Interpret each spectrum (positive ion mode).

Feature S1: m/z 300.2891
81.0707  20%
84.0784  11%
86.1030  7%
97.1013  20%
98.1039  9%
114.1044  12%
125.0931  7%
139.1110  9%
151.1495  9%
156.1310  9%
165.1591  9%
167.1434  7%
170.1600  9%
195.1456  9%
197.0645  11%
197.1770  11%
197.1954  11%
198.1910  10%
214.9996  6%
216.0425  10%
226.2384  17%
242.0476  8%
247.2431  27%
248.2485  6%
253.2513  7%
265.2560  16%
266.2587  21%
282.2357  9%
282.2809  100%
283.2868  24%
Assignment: C18H38NO2+; most likely C18H37NO2 as [M+H]+. No structure assigned. RT 290 s.

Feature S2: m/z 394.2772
81.0701  100% "C6H9+"
82.0732  8%
83.0833  8%
86.0966  10% "C5H12N+"
88.0188  7%
91.0484  9%
94.0670  9%
95.0844  42% "C7H11+"
105.0675  7%
106.0106  13%
107.0880  20%
110.1009  9%
119.0815  11%
121.1014  22% "C9H13+"
122.0262  38% "C3H8NO2S+"
123.1159  21% "C9H15+"
135.1149  17%
137.1124  9%
137.1321  16% "C10H17+"
149.1286  10%
150.1374  9%
163.1450  21%
178.1872  8%
191.1824  16%
203.1889  18%
204.0575  12%
213.1559  9%
217.1979  14% "C13H29S+ (loss of C10H11NO2)"
236.0021  8%
261.1616  8%
269.7827  11%
309.0179  8%
333.0598  9%
349.1214  8%
375.2240  8%
394.2775  8% "C23H40NO2S+ precursor"
Assignment: Tentative composition C23H40NO2S+. RT 293 s.
Chance of each structure for C23H39NO2S [M+H]+: S-geranylgeranyl-cysteine, CC(C)=CCCC(C)=CCCC(C)=CCCC(C)=CCSCC(N)C(=O)O, p=0.30 | CC(C)=CCCC(C)=CCCC(C)=CCCC(C)=CCNC(CS)C(=O)O, p=0.11 | something else, p=0.59

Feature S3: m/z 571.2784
86.0952  21% "C5H12N+"
110.0291  8%
115.0518  8%
123.0427  11% "C7H7O2+"
135.0490  10%
146.0802  8% "C6H12NO3+"
148.0756  12% "C9H10NO+"
149.1310  10% "C11H17+"
167.0550  8% "C5H11O6+"
172.0546  9%
173.0635  8%
185.0592  8% "C12H9O2+"
192.1027  23%
201.0586  16%
203.1433  9% "C14H19O+"
225.0318  8%
225.0560  13%
253.0607  12% "C14H9N2O3+"
257.1012  12% "C12H17O6+"
261.2345  9%
264.1276  9%
293.3013  9%
310.1447  13%
338.1454  19% "C16H22N2O6+•"
373.1153  16% "C22H17N2O4+ (loss of C12H22O2)"
400.2471  8% "C24H34NO4+ (loss of C10H5NO2)"
459.2041  10% "C31H27N2O2+ (loss of C3H12O4)"
486.1872  100% "C29H28NO6+ (loss of C5H11N)"
487.1890  23%
488.3976  9%
530.3271  11%
533.3809  10%
538.1388  9%
568.3306  9%
569.4496  10%
571.2800  12% "C34H39N2O6+ precursor"
Assignment: Tentatively O=C(C1C=CC(c2ccc3c(c2)OCO3)C(C=Cc2ccc3c(c2)OCO3)C1C(=O)N1CCCCC1)N1CCCCC1 or a related isomer (C34H38N2O6, [M+H]+). This scan alone may not settle the call. RT 295 s.
Chance of each structure for C34H38N2O6 [M+H]+: O=C(C1C=CC(c2ccc3c(c2)OCO3)C(C=Cc2ccc3c(c2)OCO3)C1C(=O)N1CCCCC1)N1CCCCC1, p=0.23 | O=C(C1C=CC(c2ccc3c(c2)OCO3)C(C(=O)N2CCCCC2)C1C=Cc1ccc2c(c1)OCO2)N1CCCCC1, p=0.10 | Pipercyclobutanamide A(rel), O=C(C=CC1C(C=Cc2ccc3c(c2)OCO3)C(C(=O)N2CCCCC2)C1c1ccc2c(c1)OCO2)N1CCCCC1, p=0.04 | O=C(C=CC1C(c2ccc3c(c2)OCO3)C=CC(C(=O)N2CCCCC2)C1c1ccc2c(c1)OCO2)N1CCCCC1, p=0.04 | something else, p=0.59

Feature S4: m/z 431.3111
81.0735  14%
88.0353  10%
91.0550  12% "C7H7+"
95.0916  9%
98.1042  10%
105.0707  11%
106.0489  74% "C3H8NO3+"
107.0486  19% "C7H7O+"
121.1063  15%
145.0598  69% "C5H9N2O3+"
163.0721  64%
164.0666  10%
174.1333  12%
175.1464  15% "C13H19+"
180.1040  11%
206.1087  11% "C16H14+•"
231.0732  13% "C9H13NO6+•"
237.1126  10% "C13H17O4+ (loss of C9H26N2O2)"
260.1333  10%
271.1329  10%
280.2622  24% "C18H34NO+ (loss of C4H9NO5)"
287.2059  15%
298.2441  15%
298.2694  34%
300.1844  10%
308.2577  33% "C19H34NO2+ (loss of C3H9NO4)"
326.2217  11%
326.2690  100% "C19H36NO3+ (loss of C3H7NO3)"
327.2725  21%
369.3026  10%
395.3123  13%
396.2737  10% "C22H38NO5+ (loss of H2O + NH3)"
398.3485  10%
402.6901  14%
413.2990  41% "C22H41N2O5+ (loss of H2O)"
415.3394  15%
Assignment: Tentative composition C22H43N2O6+. RT 287 s.

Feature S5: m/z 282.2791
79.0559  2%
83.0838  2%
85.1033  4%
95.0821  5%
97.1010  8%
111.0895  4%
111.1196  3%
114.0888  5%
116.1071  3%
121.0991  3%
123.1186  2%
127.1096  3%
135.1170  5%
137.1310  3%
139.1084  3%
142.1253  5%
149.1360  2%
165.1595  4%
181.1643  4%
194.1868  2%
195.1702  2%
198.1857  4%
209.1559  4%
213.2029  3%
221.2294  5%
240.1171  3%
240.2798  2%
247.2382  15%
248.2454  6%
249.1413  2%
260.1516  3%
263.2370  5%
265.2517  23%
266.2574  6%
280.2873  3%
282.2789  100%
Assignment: C18H36NO+; most likely C18H35NO as [M+H]+. No structure assigned. RT 290 s.

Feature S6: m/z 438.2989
83.0820  3%
84.0786  4%
91.0485  4%
95.0955  3%
112.9257  3%
119.0829  3%
142.0269  7% "C2H9NO4P+"
149.0690  3%
155.0122  8%
183.1560  3%
187.1450  4%
193.0860  4% "C11H13O3+"
197.2061  2%
198.0499  3%
213.0403  2%
221.2241  5%
266.2847  64% "C18H36N+ (loss of C3H9O6P)"
267.2886  8%
275.1930  4%
284.2527  4%
284.2947  21% "C18H38NO+ (loss of C3H7O5P)"
285.2985  6%
320.2262  3%
359.3261  3%
364.2584  15% "C18H39NO4P+ (loss of C3H6O2)"
366.2996  3%
393.3492  3%
407.1839  3%
411.7977  2%
416.7223  3%
420.2865  13% "C21H43NO5P+ (loss of H2O)"
420.3372  3%
421.2954  5%
423.2923  3%
436.3561  4%
438.2994  100% "C21H45NO6P+ precursor"
Assignment: Likely the lipid LPE O-16:1 (C21H44NO6P, [M+H]+). RT 294 s.

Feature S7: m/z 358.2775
95.0848  5% "C7H11+"
97.1026  5%
107.0819  3%
109.0696  3%
109.1033  3%
121.1014  4%
147.1111  4%
149.1327  4% "C11H17+"
165.1331  3%
165.1606  3%
166.1310  3%
175.1500  5% "C10H23S+ (loss of C10H17NO2)"
177.0827  3%
181.1604  4%
193.0172  3%
221.2265  7% "C16H29+ (loss of C4H11NO2S)"
227.1802  3%
242.1315  2%
263.2372  13% "C18H31O+ (loss of C2H9NOS)"
264.2376  5%
275.1973  4%
281.2269  10%
282.2292  3%
295.2453  6% "C19H35S+ (loss of CH5NO2)"
296.2445  5%
297.2479  3%
307.3711  3%
313.2100  4%
323.2476  4%
339.2714  4%
339.3234  3%
341.2498  100% "C20H37O2S+ (loss of NH3)"
342.2525  25%
343.2430  7%
344.2596  4%
358.2726  25% "C20H40NO2S+ precursor"
Assignment: Tentative composition C20H40NO2S+. RT 284 s.

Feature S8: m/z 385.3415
81.0699  2%
83.9044  2%
84.0807  64% "C5H10N+"
85.0819  2%
91.0539  4% "C7H7+"
95.0843  2%
109.1040  2%
121.1018  3% "C9H13+"
129.1017  2%
130.0852  12% "C6H12NO2+"
131.0827  2%
133.0611  2%
147.1101  6%
161.1258  2%
185.0689  2%
189.1712  2%
196.0602  2%
202.1706  2%
203.1613  2%
217.1894  2%
223.1864  2%
258.2328  2%
265.1648  2%
288.1596  2%
307.1682  2%
322.3111  21% "C21H40NO+ (loss of CH5NO2)"
323.1485  2%
323.3103  10%
323.3429  2%
327.1501  2%
332.1972  2%
367.2860  2%
367.3310  2%
368.3400  2%
383.2146  2%
385.3427  100% "C22H45N2O3+ precursor"
Assignment: C22H45N2O3+; most likely C22H44N2O3 as [M+H]+. No structure assigned. RT 277 s.
Chance of each structure for C22H44N2O3 [M+H]+: 2-amino-6-(hexadecanoylamino)hexanoic acid, CCCCCCCCCCCCCCCC(=O)NCCCCC(N)C(=O)O, p=0.18 | Lys-C16:0, CCCCCCCCCCCCCCCC(=O)NC(CCCCN)C(=O)O, p=0.12 | something else, p=0.70

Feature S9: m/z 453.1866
84.0755  6%
98.9829  17%
99.0331  6%
115.0095  6%
119.0845  7% "C9H11+"
124.0553  13%
131.0682  7%
134.0741  6%
135.0795  9% "C9H11O+"
153.0704  7% "C12H9+"
161.0570  15% "C8H10NaO2+"
164.0752  6%
165.0916  11%
185.0954  6% "C13H13O+"
189.1700  7%
193.0820  100% "C9H14NaO3+"
193.1486  6%
207.1743  7% "C14H23O+"
211.0660  6%
229.0415  6%
282.2880  6%
283.2128  6%
283.2596  6%
303.1673  9%
313.2720  48%
348.1991  8%
350.1479  6%
351.1450  7%
371.0954  10%
381.9885  6%
393.1290  8% "C21H22NaO6+ (loss of C3H8O)"
393.1695  19% "C24H25O5+ (loss of H5NaO2)"
394.2467  10%
399.3250  7%
435.2799  13%
450.2845  9%
Assignment: Tentatively C=CCc1cc(OC)c(OC(C)C(OC(C)=O)c2ccc(OC)c(OC)c2)c(OC)c1 or a related isomer (C24H30O7, [M+Na]+). RT 278 s.
Chance of each structure for C24H30O7 [M+Na]+: C=CCc1cc(OC)c(OC(C)C(OC(C)=O)c2ccc(OC)c(OC)c2)c(OC)c1, p=0.43 | C=CCc1cc(OC)c(OC)cc1OC(C)C(OC(C)=O)c1ccc(OC)c(OC)c1, p=0.04 | C=CCc1ccc(OC)c(OC(C)C(OC(C)=O)c2ccc(OC)c(OC)c2)c1OC, p=0.04 | something else, p=0.49

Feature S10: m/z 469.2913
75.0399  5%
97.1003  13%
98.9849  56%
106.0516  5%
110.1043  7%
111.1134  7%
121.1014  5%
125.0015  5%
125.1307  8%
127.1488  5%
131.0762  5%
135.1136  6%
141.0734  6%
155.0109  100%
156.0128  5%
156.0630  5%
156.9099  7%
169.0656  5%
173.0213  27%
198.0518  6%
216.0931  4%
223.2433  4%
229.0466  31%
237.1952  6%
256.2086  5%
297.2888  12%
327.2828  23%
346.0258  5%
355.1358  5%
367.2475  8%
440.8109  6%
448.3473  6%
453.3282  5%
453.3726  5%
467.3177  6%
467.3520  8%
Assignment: Tentative composition C22H46O8P+. This scan alone may not settle the call. RT 297 s.

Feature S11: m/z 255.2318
81.0706  20% "C6H9+ (loss of C10H22O2)"
83.0844  18% "C6H11+ (loss of C10H20O2)"
85.0998  8%
93.0693  7% "C7H9+ (loss of C9H22O2)"
95.0846  14% "C7H11+ (loss of C9H20O2)"
97.0638  14% "C6H9O+ (loss of C10H22O)"
97.1004  12% "C7H13+ (loss of C9H18O2)"
98.1040  7%
107.0845  9% "C8H11+ (loss of C8H20O2)"
109.0997  17%
111.0777  19%
111.1169  8% "C8H15+ (loss of C8H16O2)"
123.1155  7% "C9H15+ (loss of C7H16O2)"
125.0947  6% "C8H13O+ (loss of C8H18O)"
125.1327  8% "C9H17+ (loss of C7H14O2)"
129.0908  11% "C7H13O2+ (loss of C9H18)"
135.1161  25% "C10H15+ (loss of C6H16O2)"
137.1336  11%
139.1099  17%
149.1306  19%
153.1242  9%
163.1478  16%
167.1441  18%
171.1354  8%
171.1749  9%
173.9848  7%
181.1631  14%
183.1735  7% "C12H23O+ (loss of C4H8O)"
185.1467  12%
195.1800  11%
199.1672  10%
219.2087  86% "C16H27+ (loss of 2 H2O)"
220.2081  28%
237.2209  100% "C16H29O+ (loss of H2O)"
238.2228  21%
255.2336  43% "C16H31O2+ precursor"
Assignment: The ion is C16H31O2+. This scan alone may not settle the call. RT 278 s.

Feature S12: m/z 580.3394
76.0213  17% "C2H6NS+"
81.0705  31% "C6H9+"
93.0686  9% "C7H9+"
95.0849  16% "C7H11+"
96.0915  9%
107.0785  15%
109.0993  21%
116.0166  15% "C4H6NOS+"
121.1001  11% "C9H13+"
137.1301  27%
142.0329  12%
144.0086  11%
146.0639  20% "C6H12NOS+"
149.1291  14%
162.0184  22%
163.1467  9% "C12H19+"
164.0179  21% "C4H6NO6+"
178.9927  9%
179.0457  100%
181.0554  11% "C9H11NOS+•"
191.0587  9% "C13H7N2+"
197.1085  11%
204.1032  9% "C9H18NO2S+"
223.1573  10%
227.0502  16%
233.0594  33%
269.1215  10% "C17H19NS+•"
306.1794  11% "C16H24N3O3+"
308.0903  65%
310.0841  20%
347.2144  11%
416.2098  10% "C20H34NO6S+ (loss of C10H16N2)"
433.2804  9%
472.1413  10%
577.4930  13%
580.3394  27% "C30H50N3O6S+ precursor"
Assignment: Tentative composition C30H50N3O6S+. RT 277 s.
Chance of each structure for C30H49N3O6S [M+H]+: CC(C)=CCCC(C)=CCCC(C)=CCCC(C)=CCNC(CCC(=O)NC(CS)C(=O)NCC(=O)O)C(=O)O, p=0.38 | CC(C)=CCCC(C)=CCCC(C)=CCCC(C)=CCSCC(NC(=O)CCC(N)C(=O)O)C(=O)NCC(=O)O, p=0.13 | something else, p=0.49

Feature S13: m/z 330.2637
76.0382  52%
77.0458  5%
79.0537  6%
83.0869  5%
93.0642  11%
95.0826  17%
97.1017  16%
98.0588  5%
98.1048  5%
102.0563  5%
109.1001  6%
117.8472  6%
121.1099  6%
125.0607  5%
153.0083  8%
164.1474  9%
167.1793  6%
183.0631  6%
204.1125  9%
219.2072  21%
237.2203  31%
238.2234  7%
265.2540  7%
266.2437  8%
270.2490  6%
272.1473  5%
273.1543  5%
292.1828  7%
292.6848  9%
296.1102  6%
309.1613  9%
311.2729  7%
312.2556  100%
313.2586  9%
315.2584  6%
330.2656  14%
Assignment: The ion is C18H36NO4+. RT 298 s.

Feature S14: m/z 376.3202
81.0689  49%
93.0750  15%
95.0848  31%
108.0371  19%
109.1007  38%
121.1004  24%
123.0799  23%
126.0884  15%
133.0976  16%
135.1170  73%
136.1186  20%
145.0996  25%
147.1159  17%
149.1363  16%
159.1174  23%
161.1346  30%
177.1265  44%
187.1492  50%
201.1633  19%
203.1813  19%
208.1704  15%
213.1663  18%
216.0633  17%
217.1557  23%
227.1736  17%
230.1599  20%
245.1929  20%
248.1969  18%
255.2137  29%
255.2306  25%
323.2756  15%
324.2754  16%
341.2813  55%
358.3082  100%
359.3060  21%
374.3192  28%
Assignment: C24H42NO2+; most likely C24H41NO2 as [M+H]+. No structure assigned. RT 271 s.

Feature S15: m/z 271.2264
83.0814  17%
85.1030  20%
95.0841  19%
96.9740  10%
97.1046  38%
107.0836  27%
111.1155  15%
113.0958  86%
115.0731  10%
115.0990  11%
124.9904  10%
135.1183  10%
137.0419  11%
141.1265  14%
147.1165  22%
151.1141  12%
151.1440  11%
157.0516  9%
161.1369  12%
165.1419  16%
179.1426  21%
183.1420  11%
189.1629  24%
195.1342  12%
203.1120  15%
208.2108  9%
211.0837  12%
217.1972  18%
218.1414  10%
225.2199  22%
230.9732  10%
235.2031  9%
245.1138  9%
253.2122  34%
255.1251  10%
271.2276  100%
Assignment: Tentative composition C16H31O3+. RT 292 s.

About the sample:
Organism or sample type: Homo sapiens
MS platform: maXis
Clinical group: healthy
Extract: methanol-water (1:1)
Method: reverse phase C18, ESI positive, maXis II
Material: feces
Dataset: twin study
Tags: fecal, NAFLD, twins
